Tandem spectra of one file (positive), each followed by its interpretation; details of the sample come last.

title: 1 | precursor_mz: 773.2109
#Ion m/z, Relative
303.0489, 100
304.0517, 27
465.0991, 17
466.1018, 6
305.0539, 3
[M+H]+ of C33H40O21; a weak lead is CC1OC(OCC2OC(Oc3cc(O)c4c(=O)c(OC5OC(CO)C(O)C(O)C5O)c(-c5ccc(O)c(O)c5)oc4c3)C(O)C(O)C2O)C(O)C(O)C1O or something close to it. Class: Flavonoids. Confidence 0.53. RT = 2.2 min.
Peak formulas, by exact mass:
  303.0489: C15H11O7+

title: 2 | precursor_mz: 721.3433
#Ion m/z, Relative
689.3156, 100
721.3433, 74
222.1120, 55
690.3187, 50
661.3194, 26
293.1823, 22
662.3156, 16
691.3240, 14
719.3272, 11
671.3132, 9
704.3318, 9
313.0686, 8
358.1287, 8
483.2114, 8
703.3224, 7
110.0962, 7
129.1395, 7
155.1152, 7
Mass differences fit CH4O to 689.3156. Small ions: 129.1395 C7H17N2+. RT = 2.4 min

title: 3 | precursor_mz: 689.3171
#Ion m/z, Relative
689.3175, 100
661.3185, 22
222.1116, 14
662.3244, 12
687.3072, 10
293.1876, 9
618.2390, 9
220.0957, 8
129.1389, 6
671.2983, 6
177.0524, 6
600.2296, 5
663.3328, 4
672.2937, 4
Mass differences fit NH3 to 672.2937. Small ions: 129.1389 C7H17N2+. RT = 2.5 min

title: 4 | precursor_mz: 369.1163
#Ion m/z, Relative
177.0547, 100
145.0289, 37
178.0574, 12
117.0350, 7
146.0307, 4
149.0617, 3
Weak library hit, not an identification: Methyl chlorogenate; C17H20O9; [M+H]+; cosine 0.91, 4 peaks. RT = 2.5 min

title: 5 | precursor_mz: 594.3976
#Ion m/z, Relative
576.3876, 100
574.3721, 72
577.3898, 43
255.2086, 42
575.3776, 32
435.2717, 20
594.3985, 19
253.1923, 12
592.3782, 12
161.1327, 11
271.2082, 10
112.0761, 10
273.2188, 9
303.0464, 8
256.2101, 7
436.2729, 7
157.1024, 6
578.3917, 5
Ion formula probably C33H56NO8+. RT = 2.9 min

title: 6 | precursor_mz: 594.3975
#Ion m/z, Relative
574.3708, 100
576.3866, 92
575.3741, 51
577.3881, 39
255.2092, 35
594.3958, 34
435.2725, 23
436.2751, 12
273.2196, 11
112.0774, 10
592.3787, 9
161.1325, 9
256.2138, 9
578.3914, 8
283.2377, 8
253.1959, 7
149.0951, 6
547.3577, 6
Ion formula probably C33H56NO8+. RT = 2.9 min

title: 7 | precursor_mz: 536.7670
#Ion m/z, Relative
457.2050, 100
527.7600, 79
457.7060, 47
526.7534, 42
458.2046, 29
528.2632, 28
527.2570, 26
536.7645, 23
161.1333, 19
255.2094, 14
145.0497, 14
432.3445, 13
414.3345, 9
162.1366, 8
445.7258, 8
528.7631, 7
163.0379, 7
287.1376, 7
Small ions: 161.1333 C12H17+. RT = 2.9 min

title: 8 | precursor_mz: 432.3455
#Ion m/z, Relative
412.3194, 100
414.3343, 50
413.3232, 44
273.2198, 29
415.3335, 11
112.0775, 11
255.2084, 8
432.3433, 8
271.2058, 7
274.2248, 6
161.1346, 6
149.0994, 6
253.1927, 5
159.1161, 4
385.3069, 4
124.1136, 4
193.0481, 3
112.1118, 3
Likely formula C27H45NO3 ([M+H]+, ion C27H46NO3+). RT = 2.9 min

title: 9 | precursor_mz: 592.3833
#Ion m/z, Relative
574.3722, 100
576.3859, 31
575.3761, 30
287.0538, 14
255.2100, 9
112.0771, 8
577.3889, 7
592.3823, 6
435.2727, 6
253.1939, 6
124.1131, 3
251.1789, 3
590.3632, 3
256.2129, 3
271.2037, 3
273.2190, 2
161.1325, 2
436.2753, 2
Ion formula probably C33H54NO8+. Class: Steroids and steroid derivatives. Confidence 0.76. RT = 2.9 min.
Peak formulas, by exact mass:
  112.0771: C6H10NO+
  253.1939: C19H25+
  255.2100: C19H27+
  287.0538: C15H11O6+
  435.2727: C25H39O6+ (C8H15NO2 lost)
  574.3722: C33H52NO7+ (H2O lost)
  592.3823: C33H54NO8+ (precursor)
Chance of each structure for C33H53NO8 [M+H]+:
  Edpetiline, CC1CCC2N(C1)CC1C3CC4C(CC(=O)C5CC(OC6OC(CO)C(O)C(O)C6O)CCC54C)C3CCC1C2(C)O 0.11
  CC1CNC2C(C)C3C(CC4C5CC=C6CC(OC7OC(CO)C(O)C(O)C7O)CCC6(C)C5CCC43C)OC2(O)C1 (in silico) 0.10
  other 0.79

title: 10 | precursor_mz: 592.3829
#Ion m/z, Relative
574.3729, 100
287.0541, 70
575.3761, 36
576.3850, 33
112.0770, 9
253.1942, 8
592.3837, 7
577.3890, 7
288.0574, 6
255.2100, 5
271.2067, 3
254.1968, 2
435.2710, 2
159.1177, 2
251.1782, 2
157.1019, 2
Ion formula probably C33H54NO8+. Class: Steroids and steroid derivatives. Confidence 0.76. RT = 2.9 min.
Peak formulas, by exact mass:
  112.0770: C6H10NO+
  253.1942: C19H25+
  255.2100: C19H27+
  287.0541: C15H11O6+
  574.3729: C33H52NO7+ (H2O lost)
  592.3837: C33H54NO8+ (precursor)
Chance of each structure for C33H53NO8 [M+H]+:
  Edpetiline, CC1CCC2N(C1)CC1C3CC4C(CC(=O)C5CC(OC6OC(CO)C(O)C(O)C6O)CCC54C)C3CCC1C2(C)O 0.11
  CC1CNC2C(C)C3C(CC4C5CC=C6CC(OC7OC(CO)C(O)C(O)C7O)CCC6(C)C5CCC43C)OC2(O)C1 (in silico) 0.10
  other 0.79

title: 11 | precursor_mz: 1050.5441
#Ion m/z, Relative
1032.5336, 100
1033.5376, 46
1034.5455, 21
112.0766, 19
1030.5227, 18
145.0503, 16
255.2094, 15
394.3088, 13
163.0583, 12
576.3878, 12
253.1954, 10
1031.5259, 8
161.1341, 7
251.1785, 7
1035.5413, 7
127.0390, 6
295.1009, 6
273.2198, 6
Likely formula C50H83NO22 ([M+H]+, ion C50H84NO22+). Class: Steroids and steroid derivatives. Confidence 0.79. RT = 3.0 min.
Peak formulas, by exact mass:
  112.0766: C6H10NO+
  127.0390: C6H7O3+
  145.0503: C6H9O4+
  251.1785: C19H23+
  253.1954: C19H25+
  255.2094: C19H27+
  273.2198: C19H29O+
  295.1009: C11H19O9+
  394.3088: C27H40NO+
  1032.5336: C50H82NO21+ (H2O lost)
Chance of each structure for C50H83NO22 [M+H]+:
  Lycoperoside H, CC1CNC2C(C)C3C(CC4C5CCC6CC(OC7OC(CO)C(OC8OC(CO)C(O)C(OC9OCC(O)C(O)C9O)C8OC8OC(CO)C(O)C(O)C8O)C(O)C7O)CCC6(C)C5CCC43C)OC2(O)C1 0.10
  CC1CNC2(OC3CC4C5CCC6CC(OC7OC(CO)C(OC8OC(CO)C(O)C(OC9OCC(O)C(O)C9O)C8OC8OC(CO)C(O)C(O)C8O)C(O)C7O)CCC6(C)C5CCC4(C)C3C2C)C(O)C1 (in silico) 0.08
  CC1CCC2(CC3OC4C5CCC6CC(OC7OC(CO)C(OC8C(CO)OC(O)C(OOC9OC(CO)C(O)C(O)C9O)C8OC8CC(O)C(O)C(O)O8)C(O)C7O)CCC6(C)C5CCC4(C)C3C2C)NC1 0.04
  other 0.78

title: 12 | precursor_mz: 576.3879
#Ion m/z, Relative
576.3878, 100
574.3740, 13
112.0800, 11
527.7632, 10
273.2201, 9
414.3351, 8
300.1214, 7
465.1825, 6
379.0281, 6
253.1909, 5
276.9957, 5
The ion is C33H54NO7+. This scan alone may not settle the call. RT = 3.0 min

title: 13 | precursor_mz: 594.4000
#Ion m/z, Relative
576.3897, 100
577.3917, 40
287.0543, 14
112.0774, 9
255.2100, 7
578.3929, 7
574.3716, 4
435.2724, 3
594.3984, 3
Ion formula probably C33H56NO8+. Class: Steroids and steroid derivatives. Confidence 0.77. RT = 3.0 min.
Peak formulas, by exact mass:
  255.2100: C19H27+
  287.0543: C15H11O6+
  576.3897: C33H54NO7+ (H2O lost)
  594.3984: C33H56NO8+ (precursor)

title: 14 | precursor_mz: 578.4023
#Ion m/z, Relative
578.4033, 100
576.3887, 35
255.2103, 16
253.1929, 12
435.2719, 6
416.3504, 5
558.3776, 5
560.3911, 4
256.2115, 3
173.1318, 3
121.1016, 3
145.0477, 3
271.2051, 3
Likely formula C33H55NO7 ([M+H]+, ion C33H56NO7+). RT = 3.1 min

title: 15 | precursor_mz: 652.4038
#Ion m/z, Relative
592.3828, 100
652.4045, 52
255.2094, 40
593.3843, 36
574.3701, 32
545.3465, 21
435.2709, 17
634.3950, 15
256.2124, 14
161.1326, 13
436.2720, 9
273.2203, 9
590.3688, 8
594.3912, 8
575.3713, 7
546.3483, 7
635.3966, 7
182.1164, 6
Likely formula C35H57NO10 ([M+H]+, ion C35H58NO10+). Confidence 0.85. RT = 3.2 min.
Peak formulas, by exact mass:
  161.1326: C12H17+
  182.1164: C10H16NO2+
  255.2094: C19H27+
  273.2203: C19H29O+
  436.2720: C24H38NO6+
  545.3465: C32H49O7+ (C3H9NO3 lost)
  590.3688: C33H52NO8+ (C2H6O2 lost)
  592.3828: C33H54NO8+ (C2H4O2 lost)
  634.3950: C35H56NO9+ (H2O lost)
  652.4045: C35H58NO10+ (precursor)
Chance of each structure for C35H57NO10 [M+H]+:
  CC(=O)OC1CC(CO)CNC12OC1CC3C4CCC5CC(OC6OC(CO)C(O)C(O)C6O)CCC5(C)C4CCC3(C)C1C2C (in silico) 0.21
  other 0.79

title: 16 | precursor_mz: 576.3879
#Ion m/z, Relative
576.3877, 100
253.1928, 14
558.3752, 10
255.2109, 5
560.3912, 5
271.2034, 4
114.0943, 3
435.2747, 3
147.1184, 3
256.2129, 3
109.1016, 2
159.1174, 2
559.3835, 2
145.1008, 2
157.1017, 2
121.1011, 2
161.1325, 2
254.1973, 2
The ion is C33H54NO7+. RT = 3.2 min

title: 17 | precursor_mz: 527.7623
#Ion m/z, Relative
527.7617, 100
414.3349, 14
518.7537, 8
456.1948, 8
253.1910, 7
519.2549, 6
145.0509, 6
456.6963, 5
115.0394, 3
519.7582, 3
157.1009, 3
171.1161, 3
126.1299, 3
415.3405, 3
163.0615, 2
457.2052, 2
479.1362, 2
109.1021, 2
Small ions: 115.0394 C5H7O3+, 109.1021 C8H13+. RT = 3.2 min

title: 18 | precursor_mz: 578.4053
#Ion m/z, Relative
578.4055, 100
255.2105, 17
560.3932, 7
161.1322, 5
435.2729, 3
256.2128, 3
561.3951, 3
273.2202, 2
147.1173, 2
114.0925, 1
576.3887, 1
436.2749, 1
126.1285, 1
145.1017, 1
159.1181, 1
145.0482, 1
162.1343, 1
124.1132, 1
[M+H]+ of C33H55NO7; a weak lead is CC1CCC2(NC1)OC1CC3C4CCC5CC(OC6OC(CO)C(O)C(O)C6O)CCC5(C)C4CCC3(C)C1C2C or something close to it. Class: Steroids and steroid derivatives. This scan alone may not settle the call. Confidence 0.54. RT = 3.2 min.
Peak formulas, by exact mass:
  114.0925: C6H12NO+
  126.1285: C8H16N+
  145.1017: C11H13+
  147.1173: C11H15+
  159.1181: C12H15+
  161.1322: C12H17+
  255.2105: C19H27+
  273.2202: C19H29O+
  435.2729: C25H39O6+ (C8H17NO lost)
  560.3932: C33H54NO6+ (H2O lost)
  578.4055: C33H56NO7+ (precursor)
Chance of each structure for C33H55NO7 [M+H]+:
  CC1CCC2(NC1)OC1CC3C4CCC5CC(OC6OC(CO)C(O)C(O)C6O)CCC5(C)C4CCC3(C)C1C2C 0.54
  Capsicastrine, CC1CCC(C(C)C2C(O)CC3C4CC=C5CC(OC6OC(CO)C(O)C(O)C6O)CCC5(C)C4CCC32C)NC1 0.05
  other 0.41

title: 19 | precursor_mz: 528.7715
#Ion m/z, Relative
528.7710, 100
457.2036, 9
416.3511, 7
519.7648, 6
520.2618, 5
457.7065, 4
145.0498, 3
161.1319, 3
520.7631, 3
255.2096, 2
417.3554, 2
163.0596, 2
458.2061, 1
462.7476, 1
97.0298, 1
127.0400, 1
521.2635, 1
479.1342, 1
Small ions: 97.0298 C5H5O2+. RT = 3.2 min

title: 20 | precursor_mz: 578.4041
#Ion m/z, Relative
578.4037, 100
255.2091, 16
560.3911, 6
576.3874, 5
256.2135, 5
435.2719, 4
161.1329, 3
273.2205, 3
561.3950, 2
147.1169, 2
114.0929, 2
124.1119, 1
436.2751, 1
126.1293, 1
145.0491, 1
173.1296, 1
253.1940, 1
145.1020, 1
[M+H]+ of C33H55NO7; a weak lead is CC1CCC2(NC1)OC1CC3C4CCC5CC(OC6OC(CO)C(O)C(O)C6O)CCC5(C)C4CCC3(C)C1C2C or something close to it. Class: Steroids and steroid derivatives. Confidence 0.70. RT = 3.2 min.
Peak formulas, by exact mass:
  124.1119: C8H14N+
  145.0491: C6H9O4+
  145.1020: C11H13+
  147.1169: C11H15+
  161.1329: C12H17+
  253.1940: C19H25+
  255.2091: C19H27+
  273.2205: C19H29O+
  435.2719: C25H39O6+ (C8H17NO lost)
  560.3911: C33H54NO6+ (H2O lost)
  578.4037: C33H56NO7+ (precursor)
Chance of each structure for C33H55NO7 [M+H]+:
  CC1CCC2(NC1)OC1CC3C4CCC5CC(OC6OC(CO)C(O)C(O)C6O)CCC5(C)C4CCC3(C)C1C2C 0.70
  other 0.30

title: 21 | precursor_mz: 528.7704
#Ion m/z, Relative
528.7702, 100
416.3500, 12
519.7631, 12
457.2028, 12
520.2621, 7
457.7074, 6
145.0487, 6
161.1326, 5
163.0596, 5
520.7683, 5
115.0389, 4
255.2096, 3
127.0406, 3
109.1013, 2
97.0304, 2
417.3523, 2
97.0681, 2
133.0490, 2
Small ions: 161.1326 C12H17+, 115.0389 C5H7O3+, 109.1013 C8H13+. RT = 3.2 min

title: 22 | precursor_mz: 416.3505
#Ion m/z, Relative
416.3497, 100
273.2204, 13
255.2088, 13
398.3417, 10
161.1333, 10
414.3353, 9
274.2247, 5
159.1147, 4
[M+H]+ of C27H45NO2, probably Tomatidine, CC1CCC2(NC1)OC1CC3C4CCC5CC(O)CCC5(C)C4CCC3(C)C1C2C. Class: Steroids and steroid derivatives. Confidence 0.89. RT = 3.2 min.
Peak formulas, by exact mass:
  161.1333: C12H17+
  273.2204: C19H29O+ (C8H17NO lost)
  398.3417: C27H44NO+ (H2O lost)
  416.3497: C27H46NO2+ (precursor)
Chance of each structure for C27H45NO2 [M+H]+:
  Tomatidine, CC1CCC2(NC1)OC1CC3C4CCC5CC(O)CCC5(C)C4CCC3(C)C1C2C 0.89
  other 0.11

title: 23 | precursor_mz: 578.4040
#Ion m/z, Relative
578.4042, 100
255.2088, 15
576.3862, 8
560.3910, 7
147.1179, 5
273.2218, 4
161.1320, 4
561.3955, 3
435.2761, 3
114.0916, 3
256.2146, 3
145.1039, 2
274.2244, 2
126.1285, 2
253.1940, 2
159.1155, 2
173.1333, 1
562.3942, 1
The ion is C33H56NO7+. RT = 3.3 min

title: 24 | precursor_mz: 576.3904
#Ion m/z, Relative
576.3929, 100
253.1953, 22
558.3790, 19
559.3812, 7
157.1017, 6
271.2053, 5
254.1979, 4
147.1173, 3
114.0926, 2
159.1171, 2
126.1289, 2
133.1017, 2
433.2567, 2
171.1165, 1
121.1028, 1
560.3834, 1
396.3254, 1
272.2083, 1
[M+H]+ of C33H53NO7; a weak lead is 3beta-{O-glucopyranosyloxy}-22alphaN-spirosol-5-ene, CC1CCC2(NC1)OC1CC3C4CC=C5CC(OC6OC(CO)C(O)C(O)C6O)CCC5(C)C4CCC3(C)C1C2C or something close to it. Confidence 0.51. RT = 3.4 min.
Peak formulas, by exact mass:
  114.0926: C6H12NO+
  126.1289: C8H16N+
  133.1017: C10H13+
  147.1173: C11H15+
  157.1017: C12H13+
  159.1171: C12H15+
  171.1165: C13H15+
  253.1953: C19H25+
  271.2053: C19H27O+
  396.3254: C27H42NO+ (C6H12O6 lost)
  433.2567: C25H37O6+ (C8H17NO lost)
  558.3790: C33H52NO6+ (H2O lost)
  576.3929: C33H54NO7+ (precursor)
Chance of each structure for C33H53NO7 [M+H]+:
  3beta-{O-glucopyranosyloxy}-22alphaN-spirosol-5-ene, CC1CCC2(NC1)OC1CC3C4CC=C5CC(OC6OC(CO)C(O)C(O)C6O)CCC5(C)C4CCC3(C)C1C2C 0.51
  other 0.49

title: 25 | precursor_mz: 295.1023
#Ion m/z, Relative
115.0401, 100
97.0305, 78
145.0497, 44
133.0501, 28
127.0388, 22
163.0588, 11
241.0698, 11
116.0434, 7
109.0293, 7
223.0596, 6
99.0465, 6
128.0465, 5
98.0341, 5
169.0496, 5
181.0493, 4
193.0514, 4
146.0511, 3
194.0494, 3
Likely formula C11H18O9 ([M+H]+, ion C11H19O9+). Confidence 0.82. RT = 3.4 min.
Peak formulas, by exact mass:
  109.0293: C6H5O2+ (C5H14O7 lost)
  115.0401: C5H7O3+ (C6H12O6 lost)
  127.0388: C6H7O3+ (C5H12O6 lost)
  133.0501: C5H9O4+ (C6H10O5 lost)
  145.0497: C6H9O4+ (C5H10O5 lost)
  169.0496: C8H9O4+ (C3H10O5 lost)
  223.0596: C11H11O5+ (H8O4 lost)
  241.0698: C11H13O6+ (3 H2O lost)
Chance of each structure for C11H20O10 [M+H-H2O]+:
  Vicianose, OC1COC(OCC2OC(O)C(O)C(O)C2O)C(O)C1O 0.12
  other 0.88

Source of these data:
Organism: Solanum lycopersicum
Acquired on: maXis
Material: flower
Method: maXis QTOF, C18, positive mode
Project: 3D Nightshade MaXis
